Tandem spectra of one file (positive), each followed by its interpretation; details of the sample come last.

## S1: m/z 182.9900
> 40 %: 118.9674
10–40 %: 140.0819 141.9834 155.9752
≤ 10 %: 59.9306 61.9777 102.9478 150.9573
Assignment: Likely inorganic or metal-containing ion. Retention 346 s.

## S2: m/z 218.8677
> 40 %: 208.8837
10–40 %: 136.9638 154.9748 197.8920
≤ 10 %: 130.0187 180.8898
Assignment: Likely inorganic or metal-containing ion. Retention 373 s.

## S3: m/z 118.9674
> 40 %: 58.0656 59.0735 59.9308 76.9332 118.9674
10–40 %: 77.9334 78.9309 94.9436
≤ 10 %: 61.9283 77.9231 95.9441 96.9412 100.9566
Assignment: Likely inorganic or metal-containing ion. Retention 358 s.

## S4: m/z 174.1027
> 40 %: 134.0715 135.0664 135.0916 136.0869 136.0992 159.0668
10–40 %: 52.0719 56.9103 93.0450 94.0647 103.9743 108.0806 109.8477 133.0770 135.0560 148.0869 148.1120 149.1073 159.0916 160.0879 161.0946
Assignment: No annotation. Retention 350 s.

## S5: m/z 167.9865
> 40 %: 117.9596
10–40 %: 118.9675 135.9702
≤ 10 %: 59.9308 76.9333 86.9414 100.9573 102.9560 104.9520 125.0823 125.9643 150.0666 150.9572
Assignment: Likely inorganic or metal-containing ion. Retention 360 s.

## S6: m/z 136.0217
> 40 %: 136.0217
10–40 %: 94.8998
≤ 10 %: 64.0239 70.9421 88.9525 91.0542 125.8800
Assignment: Likely inorganic or metal-containing ion. This scan alone may not settle the call. Retention 131 s.

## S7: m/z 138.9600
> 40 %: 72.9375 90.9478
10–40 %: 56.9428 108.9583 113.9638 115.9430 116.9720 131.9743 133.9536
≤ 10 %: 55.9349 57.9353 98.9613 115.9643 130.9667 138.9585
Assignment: Likely inorganic or metal-containing ion. Retention 373 s.

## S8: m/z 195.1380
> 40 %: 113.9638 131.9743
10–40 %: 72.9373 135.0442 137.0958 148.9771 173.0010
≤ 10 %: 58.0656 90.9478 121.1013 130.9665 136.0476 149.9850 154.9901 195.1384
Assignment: C12H19O2+; most likely C12H18O2 as [M+H]+. No structure assigned. Much of the strong signal is not assigned to this ion. Retention 134 s.

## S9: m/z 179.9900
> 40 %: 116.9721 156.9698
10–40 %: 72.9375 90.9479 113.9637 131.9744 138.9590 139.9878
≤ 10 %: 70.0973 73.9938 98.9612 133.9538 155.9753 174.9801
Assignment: Likely inorganic or metal-containing ion. Retention 160 s.

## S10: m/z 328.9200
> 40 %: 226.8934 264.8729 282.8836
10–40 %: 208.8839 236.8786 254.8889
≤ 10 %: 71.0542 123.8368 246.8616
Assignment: Likely inorganic or metal-containing ion. Retention 366 s.

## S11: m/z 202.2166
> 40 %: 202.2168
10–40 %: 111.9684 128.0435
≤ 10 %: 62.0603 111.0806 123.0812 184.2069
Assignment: Ion formula probably C12H28NO+. Retention 132 s.

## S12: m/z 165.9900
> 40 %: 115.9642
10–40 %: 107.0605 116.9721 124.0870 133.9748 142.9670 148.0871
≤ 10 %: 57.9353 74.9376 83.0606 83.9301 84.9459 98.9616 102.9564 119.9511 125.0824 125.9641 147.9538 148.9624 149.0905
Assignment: Likely inorganic or metal-containing ion. Retention 361 s.

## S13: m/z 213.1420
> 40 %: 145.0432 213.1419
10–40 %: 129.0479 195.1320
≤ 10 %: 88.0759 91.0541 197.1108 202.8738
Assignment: Neutral losses: H2O to 195.1320. Retention 121 s.

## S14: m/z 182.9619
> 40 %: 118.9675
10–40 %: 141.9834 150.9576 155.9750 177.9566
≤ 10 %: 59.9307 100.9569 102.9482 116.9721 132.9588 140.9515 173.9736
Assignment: Likely inorganic or metal-containing ion. Retention 356 s.

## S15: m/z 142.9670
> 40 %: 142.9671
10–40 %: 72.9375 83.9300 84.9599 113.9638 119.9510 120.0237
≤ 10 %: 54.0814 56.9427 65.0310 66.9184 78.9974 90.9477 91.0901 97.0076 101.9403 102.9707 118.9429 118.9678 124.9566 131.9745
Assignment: Likely inorganic or metal-containing ion. Retention 405 s.

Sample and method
Instrument: Q Exactive
This injection: method: C18 reverse phase, positive mode, Q Exactive; run type: blank
Dataset: ONR Primary - Stool
Accession: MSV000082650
